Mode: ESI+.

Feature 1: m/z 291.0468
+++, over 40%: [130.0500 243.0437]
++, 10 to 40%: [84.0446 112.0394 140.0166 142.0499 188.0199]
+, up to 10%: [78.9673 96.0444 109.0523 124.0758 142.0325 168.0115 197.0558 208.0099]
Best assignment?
C10H15N2O4S2+; most likely C10H14N2O4S2 as [M+H]+. No structure assigned. Likely class: Carboxylic acids and derivatives. Confidence 0.72. Elutes at 5.0 min.
Fragment ions: m/z 243.0437 C9H11N2O4S+ loss of CH4S; m/z 208.0099 C6H10NO3S2+ loss of C4H5NO; m/z 197.0558 C8H9N2O4+ loss of C2H6S2; m/z 188.0199 C7H10NOS2+; m/z 168.0115 C7H6NO2S+; m/z 142.0499 C6H8NO3+; m/z 142.0325 C6H8NOS+; m/z 140.0166 C6H6NOS+; m/z 130.0500 C5H8NO3+; m/z 124.0758 C7H10NO+; m/z 112.0394 C5H6NO2+; m/z 96.0444 C5H6NO+; m/z 84.0446 C4H6NO+; m/z 78.9673 CH3S2+

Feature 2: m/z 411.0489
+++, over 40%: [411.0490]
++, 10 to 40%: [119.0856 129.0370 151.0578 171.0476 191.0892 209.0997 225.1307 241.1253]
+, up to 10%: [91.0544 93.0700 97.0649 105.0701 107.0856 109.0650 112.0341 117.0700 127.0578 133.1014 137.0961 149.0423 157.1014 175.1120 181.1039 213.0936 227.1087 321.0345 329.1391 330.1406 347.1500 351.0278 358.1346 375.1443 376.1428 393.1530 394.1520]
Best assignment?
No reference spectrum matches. Tentative formulas, best first: C16H20BrN4O2S+ 0.34. Losses from the precursor: C2H4O2 to 351.0278. Small ions: 157.1014 C12H13+, 137.0961 C9H13O+, 119.0856 C9H11+, 117.0700 C9H9+, 109.0650 C7H9O+, 107.0856 C8H11+, 105.0701 C8H9+, 97.0649 C6H9O+, 93.0700 C7H9+, 91.0544 C7H7+. Elutes at 5.0 min.

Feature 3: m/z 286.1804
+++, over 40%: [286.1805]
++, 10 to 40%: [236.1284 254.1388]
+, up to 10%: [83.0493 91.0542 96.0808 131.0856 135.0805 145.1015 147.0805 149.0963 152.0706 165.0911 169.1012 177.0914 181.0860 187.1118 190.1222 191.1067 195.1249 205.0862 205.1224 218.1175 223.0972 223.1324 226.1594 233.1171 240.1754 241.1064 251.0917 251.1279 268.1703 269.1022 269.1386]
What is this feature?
Ion formula probably C18H24NO2+. Elutes at 4.7 min.

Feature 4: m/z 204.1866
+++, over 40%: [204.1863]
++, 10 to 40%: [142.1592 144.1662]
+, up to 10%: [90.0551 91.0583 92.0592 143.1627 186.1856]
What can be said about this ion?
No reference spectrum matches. No formula scored well. Losses from the precursor: C2H4O2 to 144.1662. Elutes at 4.8 min.

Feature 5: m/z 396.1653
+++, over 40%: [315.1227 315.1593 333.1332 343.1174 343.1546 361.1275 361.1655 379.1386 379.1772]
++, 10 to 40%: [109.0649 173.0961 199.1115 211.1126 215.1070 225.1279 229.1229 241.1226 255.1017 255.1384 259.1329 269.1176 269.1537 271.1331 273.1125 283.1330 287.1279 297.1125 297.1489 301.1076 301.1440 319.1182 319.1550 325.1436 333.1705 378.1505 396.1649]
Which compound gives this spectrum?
C19H26NO8+; most likely C19H22O8 as [M+NH4]+. No structure assigned. Confidence 0.89. Elutes at 5.0 min.
Fragment ions: m/z 396.1649 C19H26NO8+ (precursor); m/z 379.1386 C19H23O8+ loss of NH3; m/z 361.1275 C19H21O7+ loss of H2O + NH3; m/z 343.1174 C19H19O6+ loss of 2 H2O + NH3; m/z 333.1332 C18H21O6+ loss of CH5NO2; m/z 319.1550 C18H23O5+ loss of CH3NO3; m/z 319.1182 C17H19O6+ loss of C2H7NO2; m/z 315.1227 C18H19O5+ loss of CH7NO3; m/z 301.1440 C18H21O4+ loss of CH5NO4; m/z 301.1076 C17H17O5+ loss of C2H9NO3; m/z 297.1125 C18H17O4+ loss of CH9NO4; m/z 287.1279 C17H19O4+; m/z 283.1330 C18H19O3+; m/z 273.1125 C16H17O4+; m/z 271.1331 C17H19O3+; m/z 269.1537 C18H21O2+; m/z 269.1176 C17H17O3+; m/z 259.1329 C16H19O3+; m/z 255.1384 C17H19O2+; m/z 255.1017 C16H15O3+; m/z 241.1226 C16H17O2+; m/z 229.1229 C15H17O2+; m/z 225.1279 C16H17O+; m/z 215.1070 C14H15O2+; m/z 211.1126 C15H15O+; m/z 199.1115 C14H15O+; m/z 173.0961 C12H13O+; m/z 109.0649 C7H9O+

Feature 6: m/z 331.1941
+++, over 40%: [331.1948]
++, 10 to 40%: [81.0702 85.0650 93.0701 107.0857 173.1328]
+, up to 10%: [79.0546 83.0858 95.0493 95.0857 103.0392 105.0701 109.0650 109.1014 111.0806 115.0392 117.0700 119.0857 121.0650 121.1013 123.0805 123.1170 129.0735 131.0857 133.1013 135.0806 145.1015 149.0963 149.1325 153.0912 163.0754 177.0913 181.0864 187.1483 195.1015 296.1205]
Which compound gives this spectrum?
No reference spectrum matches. Tentative formulas, best first: C17H31O4S+ 0.51. Top candidate: [M+H]+ of C17H30O4S. Assuming C17H31O4S+: main product ions: 195.1015 C11H15O3+, 187.1483 C14H19+, 181.0864 C10H13O3+, 177.0913 C11H13O2+, 173.1328 C13H17+, 163.0754 C10H11O2+, 153.0912 C9H13O2+, 149.1325 C11H17+, 149.0963 C10H13O+, 135.0806 C9H11O+, 131.0857 C10H11+, 129.0735 C7H13S+, 123.1170 C9H15+, 123.0805 C8H11O+, 121.0650 C8H9O+, 119.0857 C9H11+, 117.0700 C9H9+, 115.0392 C5H7O3+, 111.0806 C7H11O+, 109.1014 C8H13+, 109.0650 C7H9O+, 107.0857 C8H11+, 105.0701 C8H9+, 103.0392 C4H7O3+, 95.0857 C7H11+, 95.0493 C6H7O+, 93.0701 C7H9+, 85.0650 C5H9O+, 83.0858 C6H11+, 81.0702 C6H9+, 79.0546 C6H7+. Elutes at 4.6 min.

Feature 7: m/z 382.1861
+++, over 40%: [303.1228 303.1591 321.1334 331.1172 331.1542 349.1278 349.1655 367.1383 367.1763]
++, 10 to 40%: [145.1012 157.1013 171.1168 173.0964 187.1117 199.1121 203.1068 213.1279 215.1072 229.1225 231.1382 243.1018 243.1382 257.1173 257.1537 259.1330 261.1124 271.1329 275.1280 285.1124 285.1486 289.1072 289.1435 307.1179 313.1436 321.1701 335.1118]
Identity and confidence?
Ion formula probably C19H28NO7+. Confidence 0.85. Elutes at 5.1 min.
Fragment ions: m/z 321.1701 C18H25O5+ loss of CH3NO2; m/z 321.1334 C17H21O6+ loss of C2H7NO; m/z 307.1179 C16H19O6+ loss of C3H9NO; m/z 303.1591 C18H23O4+ loss of CH5NO3; m/z 303.1228 C17H19O5+ loss of C2H9NO2; m/z 289.1435 C17H21O4+ loss of C2H7NO3; m/z 289.1072 C16H17O5+ loss of C3H11NO2; m/z 285.1486 C18H21O3+ loss of CH7NO4; m/z 285.1124 C17H17O4+ loss of C2H11NO3; m/z 275.1280 C16H19O4+; m/z 271.1329 C17H19O3+; m/z 261.1124 C15H17O4+; m/z 259.1330 C16H19O3+; m/z 257.1537 C17H21O2+; m/z 257.1173 C16H17O3+; m/z 243.1382 C16H19O2+; m/z 231.1382 C15H19O2+; m/z 229.1225 C15H17O2+; m/z 215.1072 C14H15O2+; m/z 213.1279 C15H17O+; m/z 203.1068 C13H15O2+; m/z 199.1121 C14H15O+; m/z 187.1117 C13H15O+; m/z 173.0964 C12H13O+; m/z 171.1168 C13H15+; m/z 157.1013 C12H13+

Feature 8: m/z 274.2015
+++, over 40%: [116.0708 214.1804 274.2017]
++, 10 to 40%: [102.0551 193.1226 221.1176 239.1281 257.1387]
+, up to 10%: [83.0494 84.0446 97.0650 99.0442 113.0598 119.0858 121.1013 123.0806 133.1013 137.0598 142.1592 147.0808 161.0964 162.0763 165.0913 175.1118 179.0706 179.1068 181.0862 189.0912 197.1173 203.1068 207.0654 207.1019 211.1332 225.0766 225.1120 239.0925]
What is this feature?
C14H28NO4+; most likely C14H27NO4 as [M+H]+. No structure assigned. Likely class: Carboxylic acids and derivatives. Confidence 0.85. Elutes at 5.1 min.
Chance of each structure for C14H27NO4 [M+H]+: 3-[2-carboxyethyl(octyl)amino]propanoic acid, CCCCCCCCN(CCC(=O)O)CCC(=O)O: 14%; none of these: 86%
Fragment ions: m/z 274.2017 C14H28NO4+ (precursor); m/z 214.1804 C12H24NO2+ loss of C2H4O2; m/z 211.1332 C12H19O3+ loss of C2H9NO; m/z 197.1173 C11H17O3+ loss of C3H11NO; m/z 193.1226 C12H17O2+ loss of C2H11NO2; m/z 179.1068 C11H15O2+ loss of C3H13NO2; m/z 175.1118 C12H15O+ loss of C2H13NO3; m/z 162.0763 C6H12NO4+; m/z 161.0964 C11H13O+; m/z 147.0808 C10H11O+; m/z 142.1592 C9H20N+; m/z 137.0598 C8H9O2+; m/z 123.0806 C8H11O+; m/z 119.0858 C9H11+; m/z 116.0708 C5H10NO2+; m/z 113.0598 C6H9O2+; m/z 102.0551 C4H8NO2+; m/z 99.0442 C5H7O2+; m/z 97.0650 C6H9O+; m/z 84.0446 C4H6NO+; m/z 83.0494 C5H7O+

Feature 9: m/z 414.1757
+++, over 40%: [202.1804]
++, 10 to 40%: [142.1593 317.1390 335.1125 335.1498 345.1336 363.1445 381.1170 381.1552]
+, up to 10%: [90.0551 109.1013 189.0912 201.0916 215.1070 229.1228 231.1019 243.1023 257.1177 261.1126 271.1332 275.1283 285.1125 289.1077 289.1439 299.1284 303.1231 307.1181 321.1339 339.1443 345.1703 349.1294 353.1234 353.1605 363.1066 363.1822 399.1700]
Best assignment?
Ion formula probably C19H28NO9+. Confidence 0.71. Elutes at 4.8 min.
Fragment ions: m/z 353.1605 C18H25O7+ loss of CH3NO2; m/z 353.1234 C17H21O8+ loss of C2H7NO; m/z 349.1294 C18H21O7+ loss of CH7NO2; m/z 339.1443 C17H23O7+ loss of C2H5NO2; m/z 335.1498 C18H23O6+ loss of CH5NO3; m/z 335.1125 C17H19O7+ loss of C2H9NO2; m/z 321.1339 C17H21O6+ loss of C2H7NO3; m/z 317.1390 C18H21O5+ loss of CH7NO4; m/z 307.1181 C16H19O6+; m/z 303.1231 C17H19O5+; m/z 299.1284 C18H19O4+; m/z 289.1439 C17H21O4+; m/z 289.1077 C16H17O5+; m/z 285.1125 C17H17O4+; m/z 275.1283 C16H19O4+; m/z 271.1332 C17H19O3+; m/z 261.1126 C15H17O4+; m/z 257.1177 C16H17O3+; m/z 231.1019 C14H15O3+; m/z 229.1228 C15H17O2+; m/z 215.1070 C14H15O2+; m/z 202.1804 C11H24NO2+; m/z 201.0916 C13H13O2+; m/z 189.0912 C12H13O2+; m/z 109.1013 C8H13+

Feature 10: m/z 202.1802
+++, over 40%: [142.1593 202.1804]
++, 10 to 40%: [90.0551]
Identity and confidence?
C11H24NO2+; most likely C11H23NO2 as [M+H]+. No structure assigned. Likely class: Carboxylic acids and derivatives. Confidence 0.97. Elutes at 4.9 min.
Fragment ions: m/z 202.1804 C11H24NO2+ (precursor); m/z 142.1593 C9H20N+ loss of C2H4O2; m/z 90.0551 C3H8NO2+

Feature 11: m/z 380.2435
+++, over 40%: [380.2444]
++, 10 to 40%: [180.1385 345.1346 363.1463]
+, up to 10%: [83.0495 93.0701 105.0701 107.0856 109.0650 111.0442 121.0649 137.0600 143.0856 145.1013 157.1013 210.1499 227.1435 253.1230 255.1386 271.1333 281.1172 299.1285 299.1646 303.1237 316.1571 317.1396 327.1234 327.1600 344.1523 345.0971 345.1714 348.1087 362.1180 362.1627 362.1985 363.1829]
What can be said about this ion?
Ion formula probably C21H34NO5+. This spectrum alone may not be enough to confirm it. Elutes at 4.7 min.

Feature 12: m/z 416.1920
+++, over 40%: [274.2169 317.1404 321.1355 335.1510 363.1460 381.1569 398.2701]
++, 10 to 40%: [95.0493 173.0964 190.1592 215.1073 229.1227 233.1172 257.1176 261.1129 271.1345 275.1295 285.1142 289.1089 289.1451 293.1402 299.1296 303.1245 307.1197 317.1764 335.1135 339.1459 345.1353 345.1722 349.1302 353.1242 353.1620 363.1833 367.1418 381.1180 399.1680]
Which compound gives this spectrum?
The ion is C19H30NO9+. A better scan would help confirm this. Elutes at 5.1 min.

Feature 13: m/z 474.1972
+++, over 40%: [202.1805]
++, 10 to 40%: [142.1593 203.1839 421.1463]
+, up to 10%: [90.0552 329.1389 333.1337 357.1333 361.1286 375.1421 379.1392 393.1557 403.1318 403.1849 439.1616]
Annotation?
Ion formula probably C21H32NO11+. Confidence 0.56. Elutes at 4.8 min.
Fragment ions: m/z 439.1616 C21H27O10+ loss of H2O + NH3; m/z 393.1557 C20H25O8+ loss of CH7NO3; m/z 379.1392 C19H23O8+ loss of C2H9NO3; m/z 361.1286 C19H21O7+; m/z 357.1333 C20H21O6+; m/z 333.1337 C18H21O6+; m/z 329.1389 C19H21O5+; m/z 202.1805 C11H24NO2+

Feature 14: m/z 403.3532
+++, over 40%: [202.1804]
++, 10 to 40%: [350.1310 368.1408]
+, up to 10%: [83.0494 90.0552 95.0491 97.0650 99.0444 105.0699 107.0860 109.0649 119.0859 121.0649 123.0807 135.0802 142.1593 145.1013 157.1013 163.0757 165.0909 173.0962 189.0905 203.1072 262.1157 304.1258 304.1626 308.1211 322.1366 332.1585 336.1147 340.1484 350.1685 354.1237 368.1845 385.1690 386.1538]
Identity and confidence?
The ion at 202.1804 would be the monomer if this is a proton-bound dimer. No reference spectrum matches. Tentative formulas, best first: C22H47N2O4+ 0.23. Small ions: 142.1593 C9H20N+, 123.0807 C8H11O+, 119.0859 C9H11+, 109.0649 C7H9O+, 95.0491 C6H7O+, 83.0494 C5H7O+. Elutes at 4.9 min.

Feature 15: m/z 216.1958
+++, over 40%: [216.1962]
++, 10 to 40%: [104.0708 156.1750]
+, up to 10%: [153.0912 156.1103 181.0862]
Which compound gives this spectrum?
C12H26NO2+; most likely C12H25NO2 as [M+H]+. No structure assigned. Confidence 0.90. Elutes at 4.8 min.
Fragment ions: m/z 216.1962 C12H26NO2+ (precursor); m/z 156.1750 C10H22N+ loss of C2H4O2; m/z 104.0708 C4H10NO2+

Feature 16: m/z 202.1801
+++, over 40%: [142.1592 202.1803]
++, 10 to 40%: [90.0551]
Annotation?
C11H24NO2+; most likely C11H23NO2 as [M+H]+. No structure assigned. Likely class: Carboxylic acids and derivatives. Confidence 0.97. Elutes at 4.8 min.
Fragment ions: m/z 202.1803 C11H24NO2+ (precursor); m/z 142.1592 C9H20N+ loss of C2H4O2; m/z 90.0551 C3H8NO2+

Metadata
Source given for the study: Ocean Environmental Samples
Instrument: Q Exactive
Method: Q Exactive LC-MS
Data set: 220420 PlumesBlooms EnvMetabOrbi
